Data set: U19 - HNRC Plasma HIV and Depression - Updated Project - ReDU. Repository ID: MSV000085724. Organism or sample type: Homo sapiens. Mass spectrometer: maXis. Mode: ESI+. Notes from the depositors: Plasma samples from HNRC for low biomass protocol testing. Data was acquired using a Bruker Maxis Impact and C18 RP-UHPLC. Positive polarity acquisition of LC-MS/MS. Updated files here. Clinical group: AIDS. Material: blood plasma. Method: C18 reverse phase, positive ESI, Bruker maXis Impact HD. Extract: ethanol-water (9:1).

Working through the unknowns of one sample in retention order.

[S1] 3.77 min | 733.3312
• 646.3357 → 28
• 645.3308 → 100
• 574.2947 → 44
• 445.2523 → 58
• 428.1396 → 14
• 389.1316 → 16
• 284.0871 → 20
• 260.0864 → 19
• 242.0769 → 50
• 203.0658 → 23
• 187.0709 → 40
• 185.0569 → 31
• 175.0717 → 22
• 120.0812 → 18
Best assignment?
Low-mass fragments fit 120.0812 C8H10N+. Commonly read as 120.0812 (phenylalanine immonium), though other structures fit.

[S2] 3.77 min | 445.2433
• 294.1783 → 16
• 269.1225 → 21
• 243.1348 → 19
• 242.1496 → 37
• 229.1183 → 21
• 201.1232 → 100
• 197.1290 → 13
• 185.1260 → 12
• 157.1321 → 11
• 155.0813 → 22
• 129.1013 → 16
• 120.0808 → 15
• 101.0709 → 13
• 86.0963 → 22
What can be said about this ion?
Low-mass fragments fit 155.0813 C7H11N2O2+, 120.0808 C8H10N+, 101.0709 C4H9N2O+, 86.0963 C5H12N+. Commonly read as 120.0808 (phenylalanine immonium), 86.0963 (leucine or isoleucine immonium), though other structures fit.

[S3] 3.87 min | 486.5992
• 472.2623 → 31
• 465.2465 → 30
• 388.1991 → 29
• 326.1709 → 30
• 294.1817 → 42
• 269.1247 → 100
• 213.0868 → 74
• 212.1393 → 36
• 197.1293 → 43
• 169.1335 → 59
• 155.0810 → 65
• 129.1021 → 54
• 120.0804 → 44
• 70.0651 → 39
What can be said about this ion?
Low-mass fragments fit 169.1335 C9H17N2O+, 129.1021 C6H13N2O+, 120.0804 C8H10N+, 70.0651 C4H8N+. Commonly read as 120.0804 (phenylalanine immonium), 70.0651 (proline immonium), though other structures fit.

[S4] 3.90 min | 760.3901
• 760.3889 → 17 "C33H58N7O11S+ precursor"
• 516.2677 → 21
• 446.2333 → 22
• 445.2295 → 100 "C19H33N4O8+"
• 411.2253 → 9
• 340.1866 → 32
• 316.1683 → 9
• 245.1325 → 18
• 243.1344 → 11
• 235.0934 → 10 "C9H11N6O2+"
• 217.1366 → 19 "C10H21N2OS+"
• 217.0821 → 12 "C8H13N2O5+"
• 211.1439 → 40 "C11H19N2O2+"
• 183.1490 → 31 "C10H19N2O+"
What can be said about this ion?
Likely formula C33H57N7O11S ([M+H]+, ion C33H58N7O11S+). Likely class: Polypeptides. (p = 0.74)

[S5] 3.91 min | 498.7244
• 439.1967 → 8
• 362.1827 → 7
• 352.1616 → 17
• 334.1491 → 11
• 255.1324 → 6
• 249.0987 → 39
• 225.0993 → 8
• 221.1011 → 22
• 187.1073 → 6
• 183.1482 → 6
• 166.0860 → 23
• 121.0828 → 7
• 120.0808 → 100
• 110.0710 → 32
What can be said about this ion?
Low-mass fragments fit 120.0808 C8H10N+, 110.0710 C5H8N3+. Commonly read as 120.0808 (phenylalanine immonium), 110.0710 (histidine immonium), though other structures fit.

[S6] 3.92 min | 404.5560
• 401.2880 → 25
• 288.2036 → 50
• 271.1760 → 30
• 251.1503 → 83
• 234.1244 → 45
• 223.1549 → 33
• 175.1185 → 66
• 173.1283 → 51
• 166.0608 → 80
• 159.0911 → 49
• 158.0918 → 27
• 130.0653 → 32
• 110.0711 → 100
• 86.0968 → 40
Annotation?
Low-mass fragments fit 173.1283 C8H17N2O2+, 159.0911 C10H11N2+, 158.0918 C6H12N3O2+, 130.0653 C9H8N+, 110.0711 C5H8N3+, 86.0968 C5H12N+. Commonly read as 159.0911 (tryptophan immonium), 130.0653 (indole methylene), 110.0711 (histidine immonium), though other structures fit.

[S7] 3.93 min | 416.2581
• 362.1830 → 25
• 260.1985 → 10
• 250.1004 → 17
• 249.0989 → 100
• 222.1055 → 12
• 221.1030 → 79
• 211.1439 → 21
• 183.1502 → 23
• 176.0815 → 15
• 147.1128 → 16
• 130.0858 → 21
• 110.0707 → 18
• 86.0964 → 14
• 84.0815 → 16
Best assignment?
Low-mass fragments fit 147.1128 C6H15N2O2+, 110.0707 C5H8N3+, 86.0964 C5H12N+. Commonly read as 110.0707 (histidine immonium), though other structures fit.

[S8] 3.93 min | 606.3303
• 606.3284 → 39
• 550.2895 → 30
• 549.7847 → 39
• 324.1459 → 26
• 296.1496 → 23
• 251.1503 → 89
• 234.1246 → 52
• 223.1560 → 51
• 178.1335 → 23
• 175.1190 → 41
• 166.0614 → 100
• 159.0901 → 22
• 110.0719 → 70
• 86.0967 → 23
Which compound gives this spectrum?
Low-mass fragments fit 86.0967 C5H12N+. Commonly read as 86.0967 (leucine or isoleucine immonium), though other structures fit.

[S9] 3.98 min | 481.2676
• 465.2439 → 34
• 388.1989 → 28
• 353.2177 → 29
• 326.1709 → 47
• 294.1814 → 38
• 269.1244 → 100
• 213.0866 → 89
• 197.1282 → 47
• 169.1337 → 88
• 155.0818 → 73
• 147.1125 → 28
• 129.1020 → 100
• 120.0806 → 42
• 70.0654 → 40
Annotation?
Low-mass fragments fit 169.1337 C9H17N2O+, 155.0818 C7H11N2O2+, 147.1125 C6H15N2O2+, 129.1020 C6H13N2O+, 120.0806 C8H10N+, 70.0654 C4H8N+. Commonly read as 120.0806 (phenylalanine immonium), 70.0654 (proline immonium), though other structures fit.

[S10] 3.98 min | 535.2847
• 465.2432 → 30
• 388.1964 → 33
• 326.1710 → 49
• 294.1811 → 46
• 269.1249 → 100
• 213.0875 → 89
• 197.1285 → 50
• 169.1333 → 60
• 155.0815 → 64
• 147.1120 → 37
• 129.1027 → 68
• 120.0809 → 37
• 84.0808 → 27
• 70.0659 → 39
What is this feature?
Low-mass fragments fit 169.1333 C9H17N2O+, 155.0815 C7H11N2O2+, 129.1027 C6H13N2O+, 120.0809 C8H10N+, 84.0808 C5H10N+. Commonly read as 120.0809 (phenylalanine immonium), 84.0808 (lysine or pipecolate immonium), though other structures fit.

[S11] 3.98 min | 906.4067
• 906.4069 → 22 "C37H64N9O13S2+ precursor"
• 904.4738 → 6
• 532.2438 → 11
• 506.2104 → 5
• 504.2450 → 4
• 456.2451 → 8
• 401.2017 → 10
• 377.1720 → 5
• 376.1739 → 19
• 375.1692 → 100
• 358.1455 → 10
• 278.1166 → 5
• 226.1186 → 20
• 185.1276 → 6 "C9H17N2O2+"
What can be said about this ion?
Tentatively CSCCC(NC(=O)C(CCC(N)=O)NC(=O)C1CCCN1C(=O)C(CCSC)NC(=O)C(CC(=O)O)NC(=O)C(NC(=O)C(CC(C)C)NC(=O)C(C)N)C(C)O)C(=O)O or a related isomer (C37H63N9O13S2, [M+H]+). (p = 0.52).
Candidates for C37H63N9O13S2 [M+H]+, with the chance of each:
CSCCC(NC(=O)C(CCC(N)=O)NC(=O)C1CCCN1C(=O)C(CCSC)NC(=O)C(CC(=O)O)NC(=O)C(NC(=O)C(CC(C)C)NC(=O)C(C)N)C(C)O)C(=O)O: 40%
CSCCC(NC(=O)C(CCC(N)=O)NC(=O)C1CCCN1C(=O)C(CCSC)NC(=O)C(CC(=O)O)NC(=O)C(NC(=O)C(C)NC(=O)C(N)CC(C)C)C(C)O)C(=O)O (in silico): 3%
something else: 57%

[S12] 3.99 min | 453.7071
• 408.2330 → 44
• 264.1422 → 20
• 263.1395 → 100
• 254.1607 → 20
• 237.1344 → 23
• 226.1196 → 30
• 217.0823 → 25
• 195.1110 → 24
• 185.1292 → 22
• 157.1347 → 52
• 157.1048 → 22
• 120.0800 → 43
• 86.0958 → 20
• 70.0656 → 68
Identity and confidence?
Low-mass fragments fit 120.0800 C8H10N+, 86.0958 C5H12N+, 70.0656 C4H8N+. Commonly read as 120.0800 (phenylalanine immonium), 86.0958 (leucine or isoleucine immonium), 70.0656 (proline immonium), though other structures fit.

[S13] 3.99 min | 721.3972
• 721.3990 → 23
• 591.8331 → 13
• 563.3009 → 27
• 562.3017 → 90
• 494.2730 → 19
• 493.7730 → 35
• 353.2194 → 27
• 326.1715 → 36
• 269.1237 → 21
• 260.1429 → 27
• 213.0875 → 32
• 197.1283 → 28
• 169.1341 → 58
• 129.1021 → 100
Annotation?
Low-mass fragments fit 169.1341 C9H17N2O+, 129.1021 C6H13N2O+.

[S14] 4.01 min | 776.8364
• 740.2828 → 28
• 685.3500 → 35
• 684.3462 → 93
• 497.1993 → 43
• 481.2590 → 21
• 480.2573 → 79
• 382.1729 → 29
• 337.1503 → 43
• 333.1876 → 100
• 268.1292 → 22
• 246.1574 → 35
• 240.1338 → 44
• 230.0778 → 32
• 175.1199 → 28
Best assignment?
No annotation.

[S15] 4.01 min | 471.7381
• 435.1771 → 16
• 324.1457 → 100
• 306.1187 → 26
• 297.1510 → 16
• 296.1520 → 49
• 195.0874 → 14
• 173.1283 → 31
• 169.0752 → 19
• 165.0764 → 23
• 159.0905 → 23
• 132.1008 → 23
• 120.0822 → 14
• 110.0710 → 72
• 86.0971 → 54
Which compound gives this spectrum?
Low-mass fragments fit 173.1283 C8H17N2O2+, 110.0710 C5H8N3+, 86.0971 C5H12N+. Commonly read as 110.0710 (histidine immonium), 86.0971 (leucine or isoleucine immonium), though other structures fit.
